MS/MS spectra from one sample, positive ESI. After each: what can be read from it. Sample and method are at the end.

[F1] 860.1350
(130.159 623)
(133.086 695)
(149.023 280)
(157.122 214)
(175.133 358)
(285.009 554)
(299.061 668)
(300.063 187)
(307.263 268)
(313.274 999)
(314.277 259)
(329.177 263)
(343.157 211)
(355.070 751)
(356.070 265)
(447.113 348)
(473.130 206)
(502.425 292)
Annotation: Small ions: 130.159 C8H20N+. Observed at 37.3 min.

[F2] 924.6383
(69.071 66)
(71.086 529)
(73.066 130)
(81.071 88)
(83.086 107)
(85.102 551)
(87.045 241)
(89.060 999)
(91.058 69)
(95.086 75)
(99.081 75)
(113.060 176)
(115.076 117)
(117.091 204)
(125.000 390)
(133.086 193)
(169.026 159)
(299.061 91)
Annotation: Tentatively CCCCCCCCCCOCCOCCOCCOCCOCCOCCOP(=O)(O)OCCOCCOCCOCCOCCOCCOCCCCCCCCCC or a related isomer (C44H91O16P, [M+NH4]+). Estimated probability 0.51. Observed at 37.3 min.
Structure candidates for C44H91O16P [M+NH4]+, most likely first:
CCCCCCCCCCOCCOCCOCCOCCOCCOCCOP(=O)(O)OCCOCCOCCOCCOCCOCCOCCCCCCCCCC, p=0.37
not listed, p=0.63
Peaks:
69.071 C5H9+
71.086 C5H11+
73.066 C4H9O+
81.071 C6H9+
83.086 C6H11+
85.102 C6H13+
87.045 C4H7O2+
89.060 C4H9O2+
95.086 C7H11+
99.081 C6H11O+
113.060 C6H9O2+
115.076 C6H11O2+
117.091 C6H13O2+
125.000 C2H6O4P+
169.026 C4H10O5P+

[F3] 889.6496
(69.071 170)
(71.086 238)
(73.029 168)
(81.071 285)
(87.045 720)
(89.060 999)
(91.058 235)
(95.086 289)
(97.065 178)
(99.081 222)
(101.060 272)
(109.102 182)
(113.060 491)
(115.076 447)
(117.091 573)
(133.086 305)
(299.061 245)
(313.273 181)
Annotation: Small ions: 89.060 C4H9O2+, 87.045 C4H7O2+, 81.071 C6H9+, 73.029 C3H5O2+, 71.086 C5H11+, 69.071 C5H9+. Often a marker: 89.060 (polyethylene glycol unit); isomers are possible. Observed at 37.3 min.

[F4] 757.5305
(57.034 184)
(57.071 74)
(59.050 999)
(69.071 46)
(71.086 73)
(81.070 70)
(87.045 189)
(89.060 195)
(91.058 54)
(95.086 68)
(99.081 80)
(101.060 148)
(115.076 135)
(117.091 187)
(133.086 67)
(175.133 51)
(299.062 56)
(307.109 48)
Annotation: Small ions: 89.060 C4H9O2+, 87.045 C4H7O2+, 81.070 C6H9+, 71.086 C5H11+, 59.050 C3H7O+, 57.071 C4H9+, 57.034 C3H5O+. Often a marker: 89.060 (polyethylene glycol unit); isomers are possible. Ranked ion formulas (unconfirmed): C38H77O14+ 0.21. Observed at 37.3 min.

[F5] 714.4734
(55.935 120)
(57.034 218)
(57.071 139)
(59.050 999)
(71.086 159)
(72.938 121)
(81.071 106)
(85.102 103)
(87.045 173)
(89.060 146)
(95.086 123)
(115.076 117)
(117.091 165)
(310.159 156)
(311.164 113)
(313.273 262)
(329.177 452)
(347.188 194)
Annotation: Small ions: 89.060 C4H9O2+, 87.045 C4H7O2+, 85.102 C6H13+, 81.071 C6H9+, 71.086 C5H11+, 59.050 C3H7O+, 57.071 C4H9+, 57.034 C3H5O+. Observed at 37.2 min.

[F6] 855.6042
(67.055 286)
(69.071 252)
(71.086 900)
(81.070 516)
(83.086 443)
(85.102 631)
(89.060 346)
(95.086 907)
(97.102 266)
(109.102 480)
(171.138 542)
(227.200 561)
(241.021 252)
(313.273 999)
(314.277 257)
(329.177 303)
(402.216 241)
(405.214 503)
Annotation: Small ions: 97.102 C7H13+, 89.060 C4H9O2+, 85.102 C6H13+, 83.086 C6H11+, 81.070 C6H9+, 71.086 C5H11+, 69.071 C5H9+, 67.055 C5H7+. Often a marker: 89.060 (polyethylene glycol unit); isomers are possible. Observed at 37.3 min.

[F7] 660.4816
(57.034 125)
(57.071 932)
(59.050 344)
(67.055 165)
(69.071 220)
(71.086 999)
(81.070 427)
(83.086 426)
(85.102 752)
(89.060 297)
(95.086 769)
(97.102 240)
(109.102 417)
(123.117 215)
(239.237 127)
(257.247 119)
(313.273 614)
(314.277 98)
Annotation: Small ions: 97.102 C7H13+, 89.060 C4H9O2+, 85.102 C6H13+, 83.086 C6H11+, 81.070 C6H9+, 71.086 C5H11+, 69.071 C5H9+, 67.055 C5H7+, 59.050 C3H7O+, 57.071 C4H9+, 57.034 C3H5O+. Often a marker: 89.060 (polyethylene glycol unit); isomers are possible. Ranked ion formulas (unconfirmed): C39H66NO7+ 0.24. Observed at 37.3 min.

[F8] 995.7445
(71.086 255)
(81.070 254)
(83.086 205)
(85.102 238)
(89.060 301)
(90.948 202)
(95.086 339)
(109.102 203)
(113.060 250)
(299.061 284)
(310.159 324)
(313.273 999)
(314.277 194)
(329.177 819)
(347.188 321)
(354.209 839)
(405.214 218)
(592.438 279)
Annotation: Small ions: 89.060 C4H9O2+, 85.102 C6H13+, 83.086 C6H11+, 81.070 C6H9+, 71.086 C5H11+. Often a marker: 89.060 (polyethylene glycol unit); isomers are possible. Observed at 37.3 min.

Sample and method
Organism: Theonella swinhoei
Instrument: Q Exactive
Run details: strain: yellow chemotype
Dataset: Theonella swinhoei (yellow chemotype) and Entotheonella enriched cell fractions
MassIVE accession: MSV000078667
